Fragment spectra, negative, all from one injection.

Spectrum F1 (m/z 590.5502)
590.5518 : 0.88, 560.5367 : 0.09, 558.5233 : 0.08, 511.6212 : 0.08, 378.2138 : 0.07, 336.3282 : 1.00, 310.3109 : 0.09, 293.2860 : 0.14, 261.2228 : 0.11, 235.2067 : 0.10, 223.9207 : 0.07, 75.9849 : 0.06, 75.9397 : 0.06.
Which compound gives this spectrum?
A weak lead: Cer 38:2;O2, C38H73NO3, [M-H]-. Estimated probability 0.62. Retention 20.6 min. CE 30.
Assigned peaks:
- 235.2067: C16H27O-
- 261.2228: C18H29O-
- 310.3109: C20H40NO-
- 336.3282: C22H42NO-
- 590.5518: C38H72NO3- (precursor)

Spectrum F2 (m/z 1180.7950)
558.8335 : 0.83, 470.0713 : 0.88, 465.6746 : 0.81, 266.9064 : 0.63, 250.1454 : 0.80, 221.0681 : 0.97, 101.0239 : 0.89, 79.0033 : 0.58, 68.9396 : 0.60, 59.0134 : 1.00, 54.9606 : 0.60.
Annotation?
Best ion formula, uncertain: C61H114NO20-. Retention 21.1 min. CE 30.

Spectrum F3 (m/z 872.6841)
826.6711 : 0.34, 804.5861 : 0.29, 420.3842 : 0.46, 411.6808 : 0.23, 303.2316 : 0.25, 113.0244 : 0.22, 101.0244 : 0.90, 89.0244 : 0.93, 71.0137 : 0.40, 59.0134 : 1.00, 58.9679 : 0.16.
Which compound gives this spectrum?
Ion C49H94NO11-, likely [M+HCOO]- of C48H93NO9; structure open. Estimated probability 0.81. Retention 20.7 min. CE 30.
Assigned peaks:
- 59.0134: C2H3O2-
- 71.0137: C3H3O2-
- 89.0244: C3H5O3-
- 101.0244: C4H5O3-
- 113.0244: C5H5O3-
- 420.3842: C27H50NO2-

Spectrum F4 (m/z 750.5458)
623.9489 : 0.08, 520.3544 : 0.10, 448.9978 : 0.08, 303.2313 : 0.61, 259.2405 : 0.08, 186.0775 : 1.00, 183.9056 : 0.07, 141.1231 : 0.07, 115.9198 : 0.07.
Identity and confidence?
Ion C43H77NO7P-, likely [M-H]- of C43H78NO7P; structure open. Class: Glycerophospholipids. This scan alone may not settle the call. Estimated probability 0.74. Retention 21.2 min. CE 30.
Assigned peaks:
- 186.0775: C8H12NO4-
- 520.3544: C30H51NO4P-

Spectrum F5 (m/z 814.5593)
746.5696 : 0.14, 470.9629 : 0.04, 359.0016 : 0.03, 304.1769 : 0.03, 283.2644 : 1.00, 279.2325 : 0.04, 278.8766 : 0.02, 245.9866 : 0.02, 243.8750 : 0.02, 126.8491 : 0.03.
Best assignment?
Best ion formula, uncertain: C44H81NO10P-. Estimated probability 0.81. Retention 21.1 min. CE 30.
Assigned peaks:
- 279.2325: C18H31O2-
- 283.2644: C18H35O2-

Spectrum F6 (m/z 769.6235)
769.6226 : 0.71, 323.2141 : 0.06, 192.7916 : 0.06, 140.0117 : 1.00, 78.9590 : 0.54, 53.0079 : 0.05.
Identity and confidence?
Ion C44H86N2O6P-, likely [M-H]- of C44H87N2O6P; structure open. Estimated probability 0.82. Retention 21.0 min. CE 30.
Assigned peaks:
- 78.9590: O3P-
- 140.0117: C2H7NO4P-
- 769.6226: C44H86N2O6P- (precursor)

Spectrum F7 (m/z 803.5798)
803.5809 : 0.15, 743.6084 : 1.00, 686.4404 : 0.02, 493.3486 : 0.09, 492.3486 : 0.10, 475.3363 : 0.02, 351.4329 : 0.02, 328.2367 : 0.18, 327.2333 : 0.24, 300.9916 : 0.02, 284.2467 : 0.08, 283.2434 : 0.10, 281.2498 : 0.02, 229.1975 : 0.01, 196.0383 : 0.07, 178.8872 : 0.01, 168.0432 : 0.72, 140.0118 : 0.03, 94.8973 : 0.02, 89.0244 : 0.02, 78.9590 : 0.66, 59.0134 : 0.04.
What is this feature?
The ion is C47H81NO7P-. Class: Glycerophospholipids. The selected precursor is its M+1 isotope peak. Estimated probability 0.97. The spectrum may be mixed. Retention 20.3 min. CE 30.

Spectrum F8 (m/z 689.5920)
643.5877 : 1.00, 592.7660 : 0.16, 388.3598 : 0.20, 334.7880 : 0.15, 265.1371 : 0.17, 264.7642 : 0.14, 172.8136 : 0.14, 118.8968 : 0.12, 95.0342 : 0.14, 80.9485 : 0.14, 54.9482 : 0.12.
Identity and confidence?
Likely inorganic or metal-containing ion. Estimated probability 0.65. Retention 20.7 min. CE 30.

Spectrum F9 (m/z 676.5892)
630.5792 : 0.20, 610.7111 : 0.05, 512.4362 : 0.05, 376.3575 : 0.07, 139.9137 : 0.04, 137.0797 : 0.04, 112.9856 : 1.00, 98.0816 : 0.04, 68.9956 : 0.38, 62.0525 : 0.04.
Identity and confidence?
Likely inorganic or metal-containing ion. Estimated probability 0.80. Retention 21.2 min. CE 30.

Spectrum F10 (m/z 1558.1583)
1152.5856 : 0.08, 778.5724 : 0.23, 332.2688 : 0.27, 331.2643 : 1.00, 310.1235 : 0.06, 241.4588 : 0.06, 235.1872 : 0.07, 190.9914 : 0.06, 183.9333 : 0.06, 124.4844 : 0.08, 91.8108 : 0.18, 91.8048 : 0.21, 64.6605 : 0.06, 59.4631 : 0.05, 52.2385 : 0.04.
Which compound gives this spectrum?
Likely the lipid PE O-40:5 (C45H82NO7P, [2M-H]-). Another ion of the same compound would help confirm this. Estimated probability 0.82. Retention 20.4 min. CE 30.
Assigned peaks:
- 310.1235: C22H16NO-
- 331.2643: C22H35O2-

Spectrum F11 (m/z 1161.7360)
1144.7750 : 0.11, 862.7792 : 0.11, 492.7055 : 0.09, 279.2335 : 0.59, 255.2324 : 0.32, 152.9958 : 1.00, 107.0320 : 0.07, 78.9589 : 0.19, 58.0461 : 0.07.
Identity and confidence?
Best ion formula, uncertain: C61H111O16P2-. Class: Glycerophospholipids. Estimated probability 0.56. Retention 20.3 min. CE 30.
Assigned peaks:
- 78.9589: O3P-
- 152.9958: C3H6O5P-
- 255.2324: C16H31O2-
- 279.2335: C18H31O2-
- 862.7792: C58H102O4-•
Candidates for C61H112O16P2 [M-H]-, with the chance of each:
- CCCCCC=CCC=CCCCCCCCC(=O)OCC(O)COP(=O)(O)OCC(O)COP(=O)(O)OCC(COC(=O)CCCCCCCCCCCCCCC)OC(=O)CCCCCCCC=CCC=CCCCCC 6%
- CCCCCC=CCC=CCCCCCCCC(=O)OCC(O)COP(=O)(O)OCC(O)COP(=O)(O)OCC(COC(=O)CCCCCCCC=CCC=CCCCCC)OC(=O)CCCCCCCCCCCCCCC 4%
- something else 90%

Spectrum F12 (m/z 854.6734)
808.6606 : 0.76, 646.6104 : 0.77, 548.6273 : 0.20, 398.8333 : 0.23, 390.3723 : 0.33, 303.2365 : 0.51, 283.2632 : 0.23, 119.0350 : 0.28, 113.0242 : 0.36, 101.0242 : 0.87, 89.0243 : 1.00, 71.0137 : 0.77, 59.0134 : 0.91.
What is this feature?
A weak lead: HexCer 42:2;O2, C48H91NO8, [M+HCOO]-. Estimated probability 0.60. Retention 21.1 min. CE 30.
Assigned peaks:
- 59.0134: C2H3O2-
- 71.0137: C3H3O2-
- 89.0243: C3H5O3-
- 101.0242: C4H5O3-
- 113.0242: C5H5O3-
- 119.0350: C4H7O4-

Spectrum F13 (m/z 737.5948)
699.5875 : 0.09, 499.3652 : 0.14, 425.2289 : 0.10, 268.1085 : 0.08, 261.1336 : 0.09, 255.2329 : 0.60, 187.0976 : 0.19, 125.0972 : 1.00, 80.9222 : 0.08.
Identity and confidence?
Best ion formula, uncertain: C44H81O8-. Retention 21.1 min. CE 30.
Assigned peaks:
- 125.0972: C8H13O-
- 187.0976: C9H15O4-
- 255.2329: C16H31O2-
- 261.1336: C12H21O6-
- 499.3652: C28H51O7-

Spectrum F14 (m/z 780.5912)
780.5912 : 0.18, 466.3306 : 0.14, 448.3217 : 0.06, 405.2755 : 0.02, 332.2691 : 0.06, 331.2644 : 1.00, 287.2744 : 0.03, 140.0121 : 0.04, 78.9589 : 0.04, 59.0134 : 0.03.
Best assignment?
Likely the lipid PE O-40:4 (C45H84NO7P, [M-H]-). Estimated probability 0.81. Retention 20.6 min. CE 30.
Assigned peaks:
- 140.0121: C2H7NO4P-
- 331.2644: C22H35O2-
- 466.3306: C23H49NO6P-
- 780.5912: C45H83NO7P- (precursor)

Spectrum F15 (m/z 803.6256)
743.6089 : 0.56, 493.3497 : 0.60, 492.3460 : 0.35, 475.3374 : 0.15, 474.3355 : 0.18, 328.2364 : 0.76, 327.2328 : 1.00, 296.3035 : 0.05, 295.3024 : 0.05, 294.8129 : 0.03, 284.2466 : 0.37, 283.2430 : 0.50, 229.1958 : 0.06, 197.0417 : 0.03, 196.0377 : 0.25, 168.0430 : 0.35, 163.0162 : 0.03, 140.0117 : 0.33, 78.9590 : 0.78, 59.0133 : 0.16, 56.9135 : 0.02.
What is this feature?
Likely the lipid SM 38:1;O2 (C43H87N2O6P, [M+HCOO]-). This scan alone may not settle the call. Estimated probability 0.80. The spectrum may be mixed. Retention 20.5 min. CE 30.
Assigned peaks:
- 59.0133: C2H3O2-
- 78.9590: O3P-
- 140.0117: C2H7NO4P-
- 168.0430: C4H11NO4P-
- 196.0377: C5H11NO5P-
- 229.1958: C17H25-
- 283.2430: C21H31-
- 327.2328: C22H31O2-
- 474.3355: C25H49NO5P-
- 492.3460: C25H51NO6P-
- 743.6089: C42H84N2O6P- loss of C2H4O2

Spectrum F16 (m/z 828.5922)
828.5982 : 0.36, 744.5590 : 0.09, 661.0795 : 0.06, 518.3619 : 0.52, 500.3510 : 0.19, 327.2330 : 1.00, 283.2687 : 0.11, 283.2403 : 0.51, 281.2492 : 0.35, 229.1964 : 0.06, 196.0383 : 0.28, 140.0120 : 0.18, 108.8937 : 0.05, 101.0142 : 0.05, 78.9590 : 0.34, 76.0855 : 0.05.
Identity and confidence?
A weak lead: PE O-44:8, C49H84NO7P, [M-H]-. Estimated probability 0.56. Retention 20.3 min. CE 30.
Assigned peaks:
- 78.9590: O3P-
- 140.0120: C2H7NO4P-
- 196.0383: C5H11NO5P-
- 229.1964: C17H25-
- 281.2492: C18H33O2-
- 327.2330: C22H31O2-
- 500.3510: C27H51NO5P-
- 518.3619: C27H53NO6P-
- 828.5982: C49H83NO7P- (precursor)

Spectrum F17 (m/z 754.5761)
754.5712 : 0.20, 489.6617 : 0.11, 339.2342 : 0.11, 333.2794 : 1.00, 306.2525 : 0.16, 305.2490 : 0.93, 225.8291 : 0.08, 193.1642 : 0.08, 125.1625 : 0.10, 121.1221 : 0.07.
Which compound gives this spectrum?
A weak lead: PE O-38:3, C43H82NO7P, [M-H]-. Estimated probability 0.52. Retention 20.4 min. CE 30.
Assigned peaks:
- 305.2490: C20H33O2-
- 333.2794: C22H37O2-
- 754.5712: C43H81NO7P- (precursor)

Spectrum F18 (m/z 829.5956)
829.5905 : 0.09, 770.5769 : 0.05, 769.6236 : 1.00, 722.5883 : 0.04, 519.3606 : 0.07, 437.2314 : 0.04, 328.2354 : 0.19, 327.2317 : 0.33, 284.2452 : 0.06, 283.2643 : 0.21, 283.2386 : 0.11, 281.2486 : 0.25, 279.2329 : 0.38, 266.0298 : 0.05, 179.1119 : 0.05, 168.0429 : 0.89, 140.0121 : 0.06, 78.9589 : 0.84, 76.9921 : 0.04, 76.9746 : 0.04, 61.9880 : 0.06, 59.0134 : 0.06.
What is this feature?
The ion is C49H83NO7P-. The selected precursor is its M+1 isotope peak. Estimated probability 0.96. The spectrum may be mixed. Retention 20.3 min. CE 30.

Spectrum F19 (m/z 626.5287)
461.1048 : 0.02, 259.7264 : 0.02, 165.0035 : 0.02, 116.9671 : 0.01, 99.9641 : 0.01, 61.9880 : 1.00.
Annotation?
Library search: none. No confident formula. Retention 20.5 min. CE 30.

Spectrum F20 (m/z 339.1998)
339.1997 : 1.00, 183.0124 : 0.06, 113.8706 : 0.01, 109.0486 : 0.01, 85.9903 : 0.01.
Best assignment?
Best ion formula, uncertain: C19H31O3S-. Estimated probability 0.53. Retention 20.3 min. CE 30.
Assigned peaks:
- 183.0124: C8H7O3S-
- 339.1997: C19H31O3S- (precursor)
Candidates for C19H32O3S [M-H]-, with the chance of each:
- 4-tridecan-3-ylbenzenesulfonic acid, CCCCCCCCCCC(CC)c1ccc(S(=O)(=O)O)cc1 11%
- something else 89%

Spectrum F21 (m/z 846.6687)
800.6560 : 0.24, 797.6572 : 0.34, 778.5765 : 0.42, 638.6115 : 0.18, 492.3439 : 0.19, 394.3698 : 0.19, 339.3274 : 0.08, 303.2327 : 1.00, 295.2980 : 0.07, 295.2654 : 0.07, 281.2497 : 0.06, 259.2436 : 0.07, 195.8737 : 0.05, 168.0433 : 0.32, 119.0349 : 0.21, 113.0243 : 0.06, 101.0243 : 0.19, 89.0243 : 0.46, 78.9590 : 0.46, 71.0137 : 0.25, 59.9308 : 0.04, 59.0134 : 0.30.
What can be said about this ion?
Best ion formula, uncertain: C47H92NO11-. This scan alone may not settle the call. Estimated probability 0.78. The spectrum may be mixed. Retention 20.7 min. CE 30.
Assigned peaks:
- 59.0134: C2H3O2-
- 71.0137: C3H3O2-
- 89.0243: C3H5O3-
- 101.0243: C4H5O3-
- 113.0243: C5H5O3-
- 119.0349: C4H7O4-
- 168.0433: C8H8O4-•
- 259.2436: C19H31-
- 303.2327: C20H31O2-
- 339.3274: C22H43O2-
- 394.3698: C25H48NO2-

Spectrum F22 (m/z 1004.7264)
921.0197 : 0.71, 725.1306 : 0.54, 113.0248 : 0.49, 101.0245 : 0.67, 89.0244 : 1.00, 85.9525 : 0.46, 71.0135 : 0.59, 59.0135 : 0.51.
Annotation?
A weak lead: Hex2Cer 40:1;O2, C52H99NO13, [M+CH3COO]-. Estimated probability 0.59. Retention 21.1 min. CE 30.
Assigned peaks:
- 59.0135: C2H3O2-
- 71.0135: C3H3O2-
- 89.0244: C3H5O3-
- 101.0245: C4H5O3-
- 113.0248: C5H5O3-

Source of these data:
Instrument: Thermo Q Exactive Orbitrap
Method: negative mode
Run type: pooled QC
Sample metadata: genotype: CHCHD10 S55L Het; treatment: High Fat Diet; sample source: Heart; material: Heart
Data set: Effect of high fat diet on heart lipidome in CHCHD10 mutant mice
